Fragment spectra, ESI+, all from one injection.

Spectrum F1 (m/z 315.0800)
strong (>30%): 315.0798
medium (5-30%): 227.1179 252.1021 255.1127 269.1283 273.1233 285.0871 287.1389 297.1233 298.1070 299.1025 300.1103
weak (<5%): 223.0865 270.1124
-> Tentative composition C10H16N2NaO8+. This ion alone may not settle the call. Retention 2.3 min.

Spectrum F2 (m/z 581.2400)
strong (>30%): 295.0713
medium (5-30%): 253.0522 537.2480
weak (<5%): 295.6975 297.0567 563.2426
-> Tentative composition C33H33N4O6+. Class: Tetrapyrroles and derivatives. This scan alone may not settle the call. Estimated probability 0.73. Retention 2.4 min.
Fragment ions: m/z 537.2480 C32H33N4O4+ | m/z 295.0713 C16H11N2O4+

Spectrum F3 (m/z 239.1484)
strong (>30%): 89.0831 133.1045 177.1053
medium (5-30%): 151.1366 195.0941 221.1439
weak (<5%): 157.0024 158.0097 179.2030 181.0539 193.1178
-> Ion formula C10H23O6+; adduct and structure open. This scan alone may not settle the call. Some main peaks are unassigned, so the spectrum may be mixed. Retention 2.5 min.

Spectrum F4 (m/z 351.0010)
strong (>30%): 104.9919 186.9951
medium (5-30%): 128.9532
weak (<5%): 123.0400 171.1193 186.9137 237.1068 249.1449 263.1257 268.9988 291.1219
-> Probably not a sample metabolite as such: salt cluster ion, C8H12O8Na5+. Estimated probability 0.97. Retention 2.5 min.

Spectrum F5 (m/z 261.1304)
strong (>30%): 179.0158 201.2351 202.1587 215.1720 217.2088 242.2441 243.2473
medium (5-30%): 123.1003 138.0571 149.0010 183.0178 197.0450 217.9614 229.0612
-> Tentative composition C10H22NaO6+. This ion alone may not settle the call. Retention 2.5 min.

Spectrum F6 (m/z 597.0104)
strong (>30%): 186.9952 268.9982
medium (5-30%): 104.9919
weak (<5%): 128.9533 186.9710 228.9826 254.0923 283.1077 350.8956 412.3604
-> Probably not a sample metabolite as such: salt cluster ion, C14H21O14Na8+. Estimated probability 0.94. Retention 2.6 min.

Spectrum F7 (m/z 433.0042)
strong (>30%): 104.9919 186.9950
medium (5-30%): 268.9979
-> Probably not a sample metabolite as such: salt cluster ion, C10H15O10Na6+. Estimated probability 0.87. Retention 2.6 min.

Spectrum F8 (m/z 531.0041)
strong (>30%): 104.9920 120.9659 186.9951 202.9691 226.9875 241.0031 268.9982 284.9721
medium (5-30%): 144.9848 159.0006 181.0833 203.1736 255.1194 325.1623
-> Likely inorganic or metal-containing ion. This scan alone may not settle the call. Estimated probability 0.78. Retention 2.6 min.

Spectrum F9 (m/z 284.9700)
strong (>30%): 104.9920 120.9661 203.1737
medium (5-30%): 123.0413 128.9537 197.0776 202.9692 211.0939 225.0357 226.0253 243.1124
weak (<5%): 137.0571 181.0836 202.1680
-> Probably not a sample metabolite as such: salt cluster ion, C6H9O6Na3K+. Estimated probability 0.96. Retention 2.7 min.

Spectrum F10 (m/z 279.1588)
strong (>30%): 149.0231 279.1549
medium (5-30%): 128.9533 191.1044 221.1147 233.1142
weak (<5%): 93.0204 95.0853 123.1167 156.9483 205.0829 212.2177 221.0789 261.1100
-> C16H23O4+; most likely C16H22O4 as [M+H]+. No structure assigned. Class: Benzene and substituted derivatives. This scan alone may not settle the call. Estimated probability 0.86. Retention 2.7 min.
Structure candidates for C16H22O4 [M+H]+, most likely first: 30% Dibutyl phthalate, CCCCOC(=O)c1ccccc1C(=O)OCCCC | 7% Diisobutyl phthalate, CC(C)COC(=O)c1ccccc1C(=O)OCC(C)C | 4% MEHP, CCCCC(CC)COC(=O)c1ccccc1C(=O)O | 4% Octyl hydrogen phthalate, CCCCCCCCOC(=O)c1ccccc1C(=O)O | 55% something else
Fragment ions: m/z 149.0231 C8H5O3+ | m/z 95.0853 C7H11+

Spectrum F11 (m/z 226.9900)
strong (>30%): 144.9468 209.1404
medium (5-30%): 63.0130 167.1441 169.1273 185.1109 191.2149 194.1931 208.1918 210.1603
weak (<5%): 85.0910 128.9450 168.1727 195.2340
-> Likely inorganic or metal-containing ion. This scan alone may not settle the call. Estimated probability 0.78. Retention 2.8 min.

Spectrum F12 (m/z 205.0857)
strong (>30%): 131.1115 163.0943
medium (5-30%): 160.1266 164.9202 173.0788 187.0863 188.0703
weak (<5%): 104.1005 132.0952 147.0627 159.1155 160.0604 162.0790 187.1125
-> Tentative composition C12H13O3+. This scan alone may not settle the call. Some main peaks are unassigned, so the spectrum may be mixed. Retention 2.8 min.

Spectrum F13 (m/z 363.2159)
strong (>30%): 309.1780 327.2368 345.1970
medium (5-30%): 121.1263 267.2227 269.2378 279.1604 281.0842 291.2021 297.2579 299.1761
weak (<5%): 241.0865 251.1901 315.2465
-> Ion formula C21H31O5+; adduct and structure open. This scan alone may not settle the call. Some main peaks are unassigned, so the spectrum may be mixed. Retention 3.0 min.

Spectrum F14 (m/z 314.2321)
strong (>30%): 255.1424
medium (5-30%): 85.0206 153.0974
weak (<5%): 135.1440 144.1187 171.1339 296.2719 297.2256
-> Tentative composition C17H32NO4+. This scan alone may not settle the call. Some main peaks are unassigned, so the spectrum may be mixed. Retention 3.1 min.

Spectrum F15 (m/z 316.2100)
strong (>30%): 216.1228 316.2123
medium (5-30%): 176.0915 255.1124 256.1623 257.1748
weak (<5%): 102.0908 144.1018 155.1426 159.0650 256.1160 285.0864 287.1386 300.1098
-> C16H30NO5+; most likely C16H29NO5 as [M+H]+. No structure assigned. Estimated probability 0.74. Retention 3.2 min.
Structure candidates for C16H29NO5 [M+H]+, most likely first: 37% COC(=O)CCC(=O)OCCN1C(C)(C)CC(O)CC1(C)C | 17% C=C(CC(=O)OC)OOCCN1C(C)(C)CC(O)CC1(C)C | 46% something else
Fragment ions: m/z 316.2123 precursor | m/z 257.1748 C14H25O4+ | m/z 216.1228 C10H18NO4+ | m/z 176.0915 C7H14NO4+ | m/z 159.0650 C7H11O4+ | m/z 155.1426 C10H19O+ | m/z 144.1018 C7H14NO2+ | m/z 102.0908 C5H12NO+

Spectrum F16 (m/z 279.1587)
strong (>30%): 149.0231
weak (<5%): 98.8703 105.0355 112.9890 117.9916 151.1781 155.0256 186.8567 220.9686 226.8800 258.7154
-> C16H23O4+; most likely C16H22O4 as [M+H]+. No structure assigned. Class: Benzene and substituted derivatives. Estimated probability 0.70. Retention 3.2 min.
Structure candidates for C16H22O4 [M+H]+, most likely first: 18% Dibutyl phthalate, CCCCOC(=O)c1ccccc1C(=O)OCCCC | 5% Diisobutyl phthalate, CC(C)COC(=O)c1ccccc1C(=O)OCC(C)C | 4% Octyl hydrogen phthalate, CCCCCCCCOC(=O)c1ccccc1C(=O)O | 73% something else
Fragment ions: m/z 149.0231 C8H5O3+

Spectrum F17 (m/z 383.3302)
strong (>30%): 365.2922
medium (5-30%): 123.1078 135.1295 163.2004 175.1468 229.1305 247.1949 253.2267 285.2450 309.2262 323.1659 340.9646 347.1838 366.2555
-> Tentative composition C27H43O+. This scan alone may not settle the call. Retention 3.4 min.

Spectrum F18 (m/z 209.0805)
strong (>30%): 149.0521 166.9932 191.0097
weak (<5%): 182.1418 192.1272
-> Tentative composition C11H13O4+. This scan alone may not settle the call. Some main peaks are unassigned, so the spectrum may be mixed. Retention 3.4 min.

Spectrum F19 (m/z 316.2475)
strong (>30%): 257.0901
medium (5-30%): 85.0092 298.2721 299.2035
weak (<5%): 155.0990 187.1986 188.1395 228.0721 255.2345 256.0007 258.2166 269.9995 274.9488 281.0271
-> Ion formula C17H34NO4+; adduct and structure open. This scan alone may not settle the call. Some main peaks are unassigned, so the spectrum may be mixed. Retention 3.5 min.

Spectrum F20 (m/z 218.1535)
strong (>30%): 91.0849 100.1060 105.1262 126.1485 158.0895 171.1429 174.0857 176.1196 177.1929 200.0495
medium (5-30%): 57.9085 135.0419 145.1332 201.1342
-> Tentative composition C14H20NO+. This scan alone may not settle the call. Some main peaks are unassigned, so the spectrum may be mixed. Retention 3.6 min.

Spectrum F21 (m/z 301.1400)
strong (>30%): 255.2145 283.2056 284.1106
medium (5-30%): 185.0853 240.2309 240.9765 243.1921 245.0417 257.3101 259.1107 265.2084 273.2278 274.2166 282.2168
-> Ion formula C16H22NaO4+; adduct and structure open. This ion alone may not settle the call. Retention 3.6 min.

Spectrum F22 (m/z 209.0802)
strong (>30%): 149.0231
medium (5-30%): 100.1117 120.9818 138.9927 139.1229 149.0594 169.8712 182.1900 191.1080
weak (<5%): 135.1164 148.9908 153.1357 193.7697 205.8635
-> Tentative composition C11H13O4+. Estimated probability 0.53. Retention 3.7 min.
Fragment ions: m/z 149.0594 C9H9O2+ | m/z 149.0231 C8H5O3+

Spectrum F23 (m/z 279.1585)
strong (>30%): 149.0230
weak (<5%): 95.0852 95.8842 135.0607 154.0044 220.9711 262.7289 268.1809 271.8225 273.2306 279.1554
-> C16H23O4+; most likely C16H22O4 as [M+H]+. No structure assigned. Class: Benzene and substituted derivatives. Estimated probability 0.95. Retention 4.0 min.
Structure candidates for C16H22O4 [M+H]+, most likely first: 30% Dibutyl phthalate, CCCCOC(=O)c1ccccc1C(=O)OCCCC | 11% Diisobutyl phthalate, CC(C)COC(=O)c1ccccc1C(=O)OCC(C)C | 8% MEHP, CCCCC(CC)COC(=O)c1ccccc1C(=O)O | 5% Octyl hydrogen phthalate, CCCCCCCCOC(=O)c1ccccc1C(=O)O | 46% something else
Fragment ions: m/z 279.1554 precursor | m/z 149.0230 C8H5O3+ | m/z 95.0852 C7H11+

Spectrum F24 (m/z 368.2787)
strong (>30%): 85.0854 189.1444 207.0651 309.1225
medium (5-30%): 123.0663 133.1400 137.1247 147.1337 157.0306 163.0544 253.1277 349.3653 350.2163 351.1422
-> Tentative composition C21H38NO4+. This scan alone may not settle the call. Some main peaks are unassigned, so the spectrum may be mixed. Retention 4.0 min.

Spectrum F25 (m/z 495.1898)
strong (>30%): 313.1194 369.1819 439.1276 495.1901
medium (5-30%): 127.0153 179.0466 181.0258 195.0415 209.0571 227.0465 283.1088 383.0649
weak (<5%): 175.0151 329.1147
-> Neutral losses: C4H8 to 439.1276. Formula candidates: C21H37O9P2+ (score 0.59, explains 100%). The first would be C21H36O9P2 as [M+H]+. Under C21H37O9P2+: main product ions: 439.1276 C17H29O9P2+, 383.0649 C13H21O9P2+, 369.1819 C19H30O5P+, 313.1194 C15H22O5P+, 283.1088 C14H20O4P+, 227.0465 C10H12O4P+, 209.0571 C7H14O5P+, 195.0415 C6H12O5P+, 181.0258 C5H10O5P+, 179.0466 C6H12O4P+, 127.0153 C2H8O4P+. Retention 4.2 min.

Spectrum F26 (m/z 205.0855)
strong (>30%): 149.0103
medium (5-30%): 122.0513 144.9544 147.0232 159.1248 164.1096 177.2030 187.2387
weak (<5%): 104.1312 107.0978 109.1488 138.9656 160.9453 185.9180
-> Tentative composition C12H13O3+. This scan alone may not settle the call. Some main peaks are unassigned, so the spectrum may be mixed. Retention 4.2 min.

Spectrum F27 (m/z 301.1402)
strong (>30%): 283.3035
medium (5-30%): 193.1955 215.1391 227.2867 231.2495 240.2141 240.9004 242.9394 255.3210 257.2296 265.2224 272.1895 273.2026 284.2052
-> Ion formula C16H22NaO4+; adduct and structure open. This ion alone may not settle the call. Retention 4.3 min.

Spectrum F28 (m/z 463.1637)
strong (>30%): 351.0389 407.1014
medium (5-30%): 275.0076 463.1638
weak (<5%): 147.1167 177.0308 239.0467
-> Neutral losses: C4H8 to 407.1014. Formula candidates: C20H33O8P2+ (score 0.17, explains 100%). Retention 4.3 min.

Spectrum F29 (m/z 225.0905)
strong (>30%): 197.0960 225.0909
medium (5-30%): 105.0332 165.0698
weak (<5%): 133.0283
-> Tentatively methyl 2-hydroxy-2,2-diphenylacetate, COC(=O)C(O)(c1ccccc1)c1ccccc1 (C15H14O3, [M+H-H2O]+). Estimated probability 0.69. Retention 4.4 min.
Structure candidates for C15H14O3 [M+H-H2O]+, most likely first: 69% methyl 2-hydroxy-2,2-diphenylacetate, COC(=O)C(O)(c1ccccc1)c1ccccc1 | 31% something else
Fragment ions: m/z 225.0909 precursor | m/z 197.0960 C14H13O+ | m/z 165.0698 C13H9+ | m/z 105.0332 C7H5O+

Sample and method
Organism or sample type: Homo sapiens
Mass spectrometer: LTQ Velos ETD
Preparation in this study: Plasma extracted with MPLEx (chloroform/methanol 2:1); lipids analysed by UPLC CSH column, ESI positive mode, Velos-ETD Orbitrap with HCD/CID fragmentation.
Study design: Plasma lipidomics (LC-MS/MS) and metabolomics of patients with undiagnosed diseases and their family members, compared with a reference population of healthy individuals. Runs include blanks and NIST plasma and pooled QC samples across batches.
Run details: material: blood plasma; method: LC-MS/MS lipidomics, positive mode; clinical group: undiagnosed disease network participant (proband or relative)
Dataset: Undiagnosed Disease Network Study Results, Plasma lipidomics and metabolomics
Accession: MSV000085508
